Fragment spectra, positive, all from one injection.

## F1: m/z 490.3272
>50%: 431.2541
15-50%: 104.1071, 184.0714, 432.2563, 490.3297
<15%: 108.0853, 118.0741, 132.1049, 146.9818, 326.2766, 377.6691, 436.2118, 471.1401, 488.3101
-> Tentatively the lipid LPC O-15:0 (C23H50NO6P, [M+Na]+). Elutes at 365 s.
Annotated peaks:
- 104.1071 = C5H14NO+
- 431.2541 = C20H41NaO6P+ loss of C3H9N
- 490.3297 = C23H50NNaO6P+ (precursor)

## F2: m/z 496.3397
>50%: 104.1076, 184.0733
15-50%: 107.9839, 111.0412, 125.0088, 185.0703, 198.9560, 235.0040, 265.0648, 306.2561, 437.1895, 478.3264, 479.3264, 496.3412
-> Ion formula C24H51NO7P+; adduct and structure open. Elutes at 370 s.

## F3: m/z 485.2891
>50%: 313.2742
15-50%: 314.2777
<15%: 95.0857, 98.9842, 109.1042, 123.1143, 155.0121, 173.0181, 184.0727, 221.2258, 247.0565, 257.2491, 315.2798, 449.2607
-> Likely the lipid LPG 16:0 (C22H45O9P, [M+H]+). Elutes at 371 s.
Annotated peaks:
- 95.0857 = C7H11+
- 98.9842 = H4O4P+
- 221.2258 = C16H29+
- 257.2491 = C16H33O2+
- 313.2742 = C19H37O3+
- 449.2607 = C22H42O7P+ loss of 2 H2O

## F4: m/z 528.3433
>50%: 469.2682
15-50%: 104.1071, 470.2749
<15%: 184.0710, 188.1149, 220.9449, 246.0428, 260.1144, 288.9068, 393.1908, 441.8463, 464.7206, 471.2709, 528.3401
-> Likely formula C26H52NO6P ([M+Na]+, ion C26H52NNaO6P+). Elutes at 376 s.
Annotated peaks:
- 104.1071 = C5H14NO+
- 469.2682 = C23H43NaO6P+ loss of C3H9N
- 528.3401 = C26H52NNaO6P+ (precursor)

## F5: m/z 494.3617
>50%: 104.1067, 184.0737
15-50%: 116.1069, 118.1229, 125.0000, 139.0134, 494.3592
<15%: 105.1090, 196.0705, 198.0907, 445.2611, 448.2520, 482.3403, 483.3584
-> Likely the lipid LPC O-17:1 (C25H52NO6P, [M+H]+). Elutes at 383 s.
Annotated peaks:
- 104.1067 = C5H14NO+
- 116.1069 = C6H14NO+
- 118.1229 = C6H16NO+
- 125.0000 = C2H6O4P+
- 139.0134 = C3H8O4P+
- 196.0705 = C6H15NO4P+
- 494.3592 = C25H53NO6P+ (precursor)

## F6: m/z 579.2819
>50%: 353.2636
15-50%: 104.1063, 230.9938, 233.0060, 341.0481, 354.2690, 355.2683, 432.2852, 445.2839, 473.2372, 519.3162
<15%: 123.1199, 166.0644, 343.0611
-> Tentatively the lipid SQMG 16:0 (C25H48O11S, [M+Na]+). Elutes at 384 s.
Annotated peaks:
- 341.0481 = C9H18NaO10S+
- 519.3162 = C24H48NaO10+ loss of COS

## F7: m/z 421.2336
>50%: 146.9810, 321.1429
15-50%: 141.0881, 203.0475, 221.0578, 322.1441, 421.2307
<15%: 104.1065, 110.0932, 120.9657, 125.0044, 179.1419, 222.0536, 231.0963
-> [M+Na]+ of C18H39O7P; best candidate, uncertain: Tri(butoxyethyl)phosphate, CCCCOCCOP(=O)(OCCOCCCC)OCCOCCCC. Elutes at 393 s.
Annotated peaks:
- 141.0881 = C6H14NaO2+
- 146.9810 = C2H5NaO4P+
- 321.1429 = C12H27NaO6P+
- 421.2307 = C18H39NaO7P+ (precursor)
Possible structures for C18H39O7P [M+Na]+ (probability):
- Tri(butoxyethyl)phosphate, CCCCOCCOP(=O)(OCCOCCCC)OCCOCCCC: 0.68
- not listed: 0.32

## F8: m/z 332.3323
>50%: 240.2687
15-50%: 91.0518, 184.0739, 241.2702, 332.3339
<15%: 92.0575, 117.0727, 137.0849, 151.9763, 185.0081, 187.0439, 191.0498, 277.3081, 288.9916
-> [M]+ of C23H42N; a weak lead is Benzyl-dimethyl-tetradecylammonium, CCCCCCCCCCCCCC[N+](C)(C)Cc1ccccc1 or something close to it. Elutes at 396 s.

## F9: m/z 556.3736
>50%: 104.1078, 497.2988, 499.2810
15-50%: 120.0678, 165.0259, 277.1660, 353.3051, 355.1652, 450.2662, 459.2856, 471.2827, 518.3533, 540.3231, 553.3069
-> Best ion formula, uncertain: C28H56NNaO6P+. Another ion of the same compound would help confirm this. Elutes at 399 s.

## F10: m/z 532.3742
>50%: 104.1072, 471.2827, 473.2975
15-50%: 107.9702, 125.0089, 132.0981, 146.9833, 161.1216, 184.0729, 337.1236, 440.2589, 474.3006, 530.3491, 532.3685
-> Best ion formula, uncertain: C26H56NNaO6P+. Elutes at 406 s.

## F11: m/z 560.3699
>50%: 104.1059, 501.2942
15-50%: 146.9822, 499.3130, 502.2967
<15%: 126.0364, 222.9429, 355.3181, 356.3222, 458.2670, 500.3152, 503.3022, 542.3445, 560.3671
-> Tentatively the lipid LPC 19:0 (C27H56NO7P, [M+Na]+). Elutes at 421 s.
Annotated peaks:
- 104.1059 = C5H14NO+
- 355.3181 = C22H43O3+
- 458.2670 = C21H42NNaO6P+
- 499.3130 = C25H49NaO6P+ loss of C2H7NO
- 501.2942 = C24H47NaO7P+ loss of C3H9N
- 560.3671 = C27H56NNaO7P+ (precursor)

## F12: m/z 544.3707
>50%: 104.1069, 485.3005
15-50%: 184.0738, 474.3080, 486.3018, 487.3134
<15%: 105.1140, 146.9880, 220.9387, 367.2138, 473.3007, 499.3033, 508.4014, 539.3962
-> Tentatively the lipid LPC O-19:1 (C27H56NO6P, [M+Na]+). Elutes at 421 s.
Annotated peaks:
- 104.1069 = C5H14NO+
- 473.3007 = C23H47NaO6P+ loss of C4H9N
- 485.3005 = C24H47NaO6P+ loss of C3H9N
- 487.3134 = C24H49NaO6P+ loss of C3H7N

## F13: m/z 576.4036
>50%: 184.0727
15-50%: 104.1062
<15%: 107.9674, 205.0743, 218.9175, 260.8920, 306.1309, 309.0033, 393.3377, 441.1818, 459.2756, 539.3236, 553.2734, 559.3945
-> Tentatively the lipid LPC 22:2 (C30H58NO7P, [M+H]+). Elutes at 424 s.
Annotated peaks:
- 104.1062 = C5H14NO+
- 184.0727 = C5H15NO4P+

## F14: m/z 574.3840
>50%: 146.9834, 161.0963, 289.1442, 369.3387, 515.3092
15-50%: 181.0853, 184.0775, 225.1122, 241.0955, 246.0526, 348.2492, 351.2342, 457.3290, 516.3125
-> Best ion formula, uncertain: C28H58NNaO7P+. This scan alone may not settle the call. Elutes at 433 s.

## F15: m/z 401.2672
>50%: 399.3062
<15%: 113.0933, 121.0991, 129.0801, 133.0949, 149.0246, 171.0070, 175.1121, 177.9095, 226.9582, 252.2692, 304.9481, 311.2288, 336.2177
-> Best ion formula, uncertain: C23H38NaO4+. Another ion of the same compound would help confirm this. Some main peaks are unassigned, so the spectrum may be mixed. Elutes at 442 s.

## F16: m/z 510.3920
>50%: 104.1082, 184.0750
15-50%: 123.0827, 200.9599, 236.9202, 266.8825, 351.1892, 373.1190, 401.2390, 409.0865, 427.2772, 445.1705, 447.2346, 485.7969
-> Best ion formula, uncertain: C26H57NO6P+. Elutes at 446 s.

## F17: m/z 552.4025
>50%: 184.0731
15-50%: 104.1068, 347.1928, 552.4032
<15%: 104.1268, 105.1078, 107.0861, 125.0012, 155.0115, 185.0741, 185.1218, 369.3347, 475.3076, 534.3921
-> Likely the lipid LPC 20:0 (C28H58NO7P, [M+H]+). Elutes at 448 s.
Annotated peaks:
- 104.1068 = C5H14NO+
- 107.0861 = C8H11+
- 125.0012 = C2H6O4P+
- 369.3347 = C23H45O3+
- 534.3921 = C28H57NO6P+ loss of H2O
- 552.4032 = C28H59NO7P+ (precursor)

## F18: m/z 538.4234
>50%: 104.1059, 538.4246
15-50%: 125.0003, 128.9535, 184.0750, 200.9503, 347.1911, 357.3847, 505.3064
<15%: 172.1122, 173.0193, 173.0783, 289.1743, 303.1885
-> Best ion formula, uncertain: C28H61NO6P+. Elutes at 451 s.

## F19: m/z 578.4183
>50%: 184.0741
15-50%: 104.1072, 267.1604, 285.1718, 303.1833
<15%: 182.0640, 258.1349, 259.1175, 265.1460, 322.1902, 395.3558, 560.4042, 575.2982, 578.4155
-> Likely the lipid LPC 22:1 (C30H60NO7P, [M+H]+). Elutes at 452 s.
Annotated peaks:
- 104.1072 = C5H14NO+
- 267.1604 = C15H23O4+
- 560.4042 = C30H59NO6P+ loss of H2O
- 578.4155 = C30H61NO7P+ (precursor)

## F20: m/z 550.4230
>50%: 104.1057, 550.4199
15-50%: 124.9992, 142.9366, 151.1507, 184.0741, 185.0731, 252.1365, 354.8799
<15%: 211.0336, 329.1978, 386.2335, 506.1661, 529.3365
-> Best ion formula, uncertain: C29H61NO6P+. Elutes at 461 s.

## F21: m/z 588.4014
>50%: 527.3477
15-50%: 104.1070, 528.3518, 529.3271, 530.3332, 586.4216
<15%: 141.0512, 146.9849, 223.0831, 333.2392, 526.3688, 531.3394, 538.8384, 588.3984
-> Best ion formula, uncertain: C29H60NNaO7P+. This scan alone may not settle the call. Elutes at 462 s.
Annotated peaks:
- 104.1070 = C5H14NO+
- 141.0512 = C5H10NaO3+
- 146.9849 = C4H4O4P+
- 527.3477 = C27H53NaO6P+ loss of C2H7NO
- 529.3271 = C26H51NaO7P+ loss of C3H9N
- 588.3984 = C29H60NNaO7P+ (precursor)

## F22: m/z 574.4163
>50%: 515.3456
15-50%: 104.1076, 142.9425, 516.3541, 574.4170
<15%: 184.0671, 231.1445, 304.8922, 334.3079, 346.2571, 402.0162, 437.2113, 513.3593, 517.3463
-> Tentatively the lipid LPC O-21:0 (C29H62NO6P, [M+Na]+). Another ion of the same compound would help confirm this. Elutes at 479 s.
Annotated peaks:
- 104.1076 = C5H14NO+
- 334.3079 = C20H41NNaO+
- 515.3456 = C26H53NaO6P+ loss of C3H9N
- 574.4170 = C29H62NNaO6P+ (precursor)

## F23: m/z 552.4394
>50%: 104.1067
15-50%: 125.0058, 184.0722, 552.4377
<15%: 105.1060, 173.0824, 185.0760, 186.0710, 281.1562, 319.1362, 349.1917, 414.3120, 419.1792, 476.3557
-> Tentatively the lipid LPC O-21:0 (C29H62NO6P, [M+H]+). Elutes at 482 s.
Annotated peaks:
- 104.1067 = C5H14NO+
- 184.0722 = C5H15NO4P+
- 552.4377 = C29H63NO6P+ (precursor)

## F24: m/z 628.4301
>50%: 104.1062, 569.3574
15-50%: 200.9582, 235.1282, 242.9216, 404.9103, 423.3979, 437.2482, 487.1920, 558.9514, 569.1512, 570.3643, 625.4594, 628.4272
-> Best ion formula, uncertain: C32H64NNaO7P+. This scan alone may not settle the call. Elutes at 493 s.

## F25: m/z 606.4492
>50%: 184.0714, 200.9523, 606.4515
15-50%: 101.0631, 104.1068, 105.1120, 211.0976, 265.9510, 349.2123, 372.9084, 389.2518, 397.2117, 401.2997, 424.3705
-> Likely formula C32H64NO7P ([M+H]+, ion C32H65NO7P+). Some main peaks are unassigned, so the spectrum may be mixed. Elutes at 496 s.

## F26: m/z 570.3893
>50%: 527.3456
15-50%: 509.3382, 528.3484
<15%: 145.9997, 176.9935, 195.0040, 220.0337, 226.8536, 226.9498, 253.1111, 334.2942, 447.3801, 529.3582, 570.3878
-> Best ion formula, uncertain: C29H58NNaO6P+. Another ion of the same compound would help confirm this. Elutes at 500 s.
Annotated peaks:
- 145.9997 = C4H5NO3P+
- 447.3801 = C27H52NaO3+
- 509.3382 = C27H51NaO5P+ loss of C2H7NO
- 527.3456 = C27H53NaO6P+ loss of C2H5N
- 570.3878 = C29H58NNaO6P+ (precursor)

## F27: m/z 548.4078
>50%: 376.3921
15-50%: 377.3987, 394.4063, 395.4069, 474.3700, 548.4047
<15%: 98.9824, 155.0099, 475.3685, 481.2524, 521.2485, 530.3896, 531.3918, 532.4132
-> Likely the lipid LPE O-24:2 (C29H58NO6P, [M+H]+). Elutes at 501 s.
Annotated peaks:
- 98.9824 = H4O4P+
- 155.0099 = C3H8O5P+
- 376.3921 = C26H50N+
- 394.4063 = C26H52NO+
- 474.3700 = C26H53NO4P+ loss of C3H6O2
- 530.3896 = C29H57NO5P+ loss of H2O
- 548.4047 = C29H59NO6P+ (precursor)

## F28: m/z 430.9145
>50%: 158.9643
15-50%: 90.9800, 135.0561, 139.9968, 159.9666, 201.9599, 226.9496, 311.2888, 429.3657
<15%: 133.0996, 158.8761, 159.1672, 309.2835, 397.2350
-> Reads as inorganic or metal-containing ion. Elutes at 523 s.

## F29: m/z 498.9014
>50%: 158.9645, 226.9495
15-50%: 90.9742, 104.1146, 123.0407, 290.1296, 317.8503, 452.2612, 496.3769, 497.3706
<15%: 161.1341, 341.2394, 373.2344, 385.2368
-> Reads as inorganic or metal-containing ion. This scan alone may not settle the call. Elutes at 525 s.

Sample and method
Organism listed for the study: Scleractinia
MS platform: maXis
Preparation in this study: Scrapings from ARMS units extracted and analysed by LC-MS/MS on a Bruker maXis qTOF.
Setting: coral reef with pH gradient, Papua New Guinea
Material: ARMS unit scrapings
Method: maXis qTOF LC-MS
Dataset: Papua New Guinea pH gradient ARMS
